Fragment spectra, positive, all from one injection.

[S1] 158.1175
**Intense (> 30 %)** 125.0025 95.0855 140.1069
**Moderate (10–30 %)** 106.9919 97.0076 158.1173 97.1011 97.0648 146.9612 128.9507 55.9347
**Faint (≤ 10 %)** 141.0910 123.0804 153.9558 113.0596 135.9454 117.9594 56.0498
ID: Composition C8H16NO2+; not identified further. tR 105 s.

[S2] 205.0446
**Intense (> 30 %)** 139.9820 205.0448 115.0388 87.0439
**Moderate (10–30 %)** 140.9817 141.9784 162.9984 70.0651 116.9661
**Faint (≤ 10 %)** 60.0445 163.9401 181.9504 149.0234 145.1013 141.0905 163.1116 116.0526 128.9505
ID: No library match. No formula scored well. Precursor loses C3H6 to 162.9984. By mass alone: 60.0445 C2H6NO+. tR 101 s.

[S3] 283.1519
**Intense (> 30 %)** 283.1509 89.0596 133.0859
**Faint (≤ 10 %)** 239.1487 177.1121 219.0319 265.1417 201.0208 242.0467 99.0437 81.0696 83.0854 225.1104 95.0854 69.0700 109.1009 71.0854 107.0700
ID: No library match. Candidate ion formulas, none certain: C13H24NaO5+ (74% of fragment height). By mass alone: 133.0859 C6H13O3+, 99.0437 C5H7O2+, 89.0596 C4H9O2+. Possible markers: 133.0859 (polyethylene glycol unit), 89.0596 (polyethylene glycol unit). tR 108 s.

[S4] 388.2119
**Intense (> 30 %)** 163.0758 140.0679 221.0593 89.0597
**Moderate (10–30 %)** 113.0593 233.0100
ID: Tentative composition C22H30NO5+. (p = 0.56). tR 100 s.
Peak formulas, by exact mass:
113.0593: C6H9O2+
163.0758: C10H11O2+

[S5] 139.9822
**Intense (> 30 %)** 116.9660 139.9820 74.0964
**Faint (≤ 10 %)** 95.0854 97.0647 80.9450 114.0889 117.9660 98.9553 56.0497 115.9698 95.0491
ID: Likely inorganic or metal-containing ion. This scan alone may not settle the call. (p = 0.78). tR 106 s.

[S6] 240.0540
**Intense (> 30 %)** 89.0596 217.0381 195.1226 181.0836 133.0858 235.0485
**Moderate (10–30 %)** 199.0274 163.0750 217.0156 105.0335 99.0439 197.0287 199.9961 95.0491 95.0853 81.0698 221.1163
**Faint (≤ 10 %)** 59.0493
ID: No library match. No formula scored well. By mass alone: 133.0858 C6H13O3+, 99.0439 C5H7O2+, 95.0853 C7H11+, 95.0491 C6H7O+, 89.0596 C4H9O2+, 81.0698 C6H9+, 59.0493 C3H7O+. Possible markers: 133.0858 (polyethylene glycol unit), 89.0596 (polyethylene glycol unit). tR 101 s.

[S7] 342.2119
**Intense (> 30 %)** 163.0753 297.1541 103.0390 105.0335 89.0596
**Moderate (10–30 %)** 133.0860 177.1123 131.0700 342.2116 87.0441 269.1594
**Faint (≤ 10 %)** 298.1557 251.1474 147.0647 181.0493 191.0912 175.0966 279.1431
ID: Likely formula C14H28O8 ([M+NH4]+, ion C14H32NO8+). (p = 0.88). tR 104 s.
Peak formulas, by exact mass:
87.0441: C4H7O2+
89.0596: C4H9O2+
103.0390: C4H7O3+
105.0335: C7H5O+
131.0700: C6H11O3+
133.0860: C6H13O3+
147.0647: C6H11O4+
163.0753: C10H11O2+
175.0966: C8H15O4+
177.1123: C8H17O4+
181.0493: C9H9O4+
269.1594: C11H25O7+ (loss of C3H7NO)
279.1431: C12H23O7+ (loss of C2H9NO)
297.1541: C12H25O8+ (loss of C2H7N)
342.2116: C14H32NO8+ (precursor)
Structure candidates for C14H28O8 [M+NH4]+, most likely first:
0.12 CCOC(=O)COCCOCCOCCOCCOCCO
0.88 none of these

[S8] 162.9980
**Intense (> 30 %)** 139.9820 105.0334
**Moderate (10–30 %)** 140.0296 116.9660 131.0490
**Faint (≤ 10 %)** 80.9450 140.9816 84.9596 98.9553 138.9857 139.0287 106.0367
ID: Likely inorganic or metal-containing ion. This scan alone may not settle the call. (p = 0.78). tR 109 s.

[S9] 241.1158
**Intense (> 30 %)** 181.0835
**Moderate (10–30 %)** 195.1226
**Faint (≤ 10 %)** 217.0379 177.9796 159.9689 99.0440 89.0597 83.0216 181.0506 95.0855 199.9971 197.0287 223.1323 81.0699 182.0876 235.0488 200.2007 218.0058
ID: Tentative composition C9H18N2NaO4+. This spectrum alone may not be enough to confirm it. (p = 0.56). tR 103 s.
Peak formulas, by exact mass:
89.0597: C4H9O2+
95.0855: C7H11+
99.0440: C5H7O2+
181.0835: C8H14NaO3+ (loss of CH4N2O)

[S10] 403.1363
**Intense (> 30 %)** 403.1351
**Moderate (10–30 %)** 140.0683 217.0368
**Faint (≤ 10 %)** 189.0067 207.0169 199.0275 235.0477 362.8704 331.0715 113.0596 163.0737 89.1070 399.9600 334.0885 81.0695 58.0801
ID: Tentative composition C19H24NaO8+. This scan alone may not settle the call. tR 101 s.

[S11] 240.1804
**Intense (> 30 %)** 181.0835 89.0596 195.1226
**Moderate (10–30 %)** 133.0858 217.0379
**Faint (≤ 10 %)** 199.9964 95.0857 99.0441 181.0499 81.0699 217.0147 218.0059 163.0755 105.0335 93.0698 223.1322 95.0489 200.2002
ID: Likely formula C10H22O5 ([M+NH4]+, ion C10H26NO5+). Some main peaks are unassigned, so the spectrum may be mixed. tR 107 s.

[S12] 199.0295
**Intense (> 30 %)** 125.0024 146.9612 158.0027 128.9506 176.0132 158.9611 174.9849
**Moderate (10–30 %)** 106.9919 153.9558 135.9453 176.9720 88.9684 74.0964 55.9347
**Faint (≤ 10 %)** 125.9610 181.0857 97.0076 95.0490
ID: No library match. No formula scored well. tR 106 s.

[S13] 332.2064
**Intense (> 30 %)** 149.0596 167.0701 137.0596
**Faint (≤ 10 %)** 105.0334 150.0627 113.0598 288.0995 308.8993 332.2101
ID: Likely formula C16H26O6 ([M+NH4]+, ion C16H30NO6+). This scan alone may not settle the call. (p = 0.72). tR 100 s.
Peak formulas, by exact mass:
105.0334: C7H5O+
113.0598: C6H9O2+
137.0596: C8H9O2+
149.0596: C9H9O2+
167.0701: C9H11O3+
332.2101: C16H30NO6+ (precursor)

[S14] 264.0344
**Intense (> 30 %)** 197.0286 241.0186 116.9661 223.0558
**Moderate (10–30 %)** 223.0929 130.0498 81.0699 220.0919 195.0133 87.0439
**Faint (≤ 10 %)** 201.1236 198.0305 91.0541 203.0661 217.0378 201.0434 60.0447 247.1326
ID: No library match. No formula scored well. By mass alone: 130.0498 C5H8NO3+, 91.0541 C7H7+. tR 102 s.

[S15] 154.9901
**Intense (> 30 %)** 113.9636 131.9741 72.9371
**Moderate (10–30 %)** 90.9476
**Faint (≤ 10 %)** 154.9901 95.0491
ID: Likely inorganic or metal-containing ion. (p = 0.80). tR 109 s.

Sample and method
Mass spectrometer: Q Exactive
Preparation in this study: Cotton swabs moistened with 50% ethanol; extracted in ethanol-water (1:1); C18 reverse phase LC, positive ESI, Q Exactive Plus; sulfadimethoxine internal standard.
Run type: pooled QC
Method: C18 positive ESI Q Exactive Plus
Dataset: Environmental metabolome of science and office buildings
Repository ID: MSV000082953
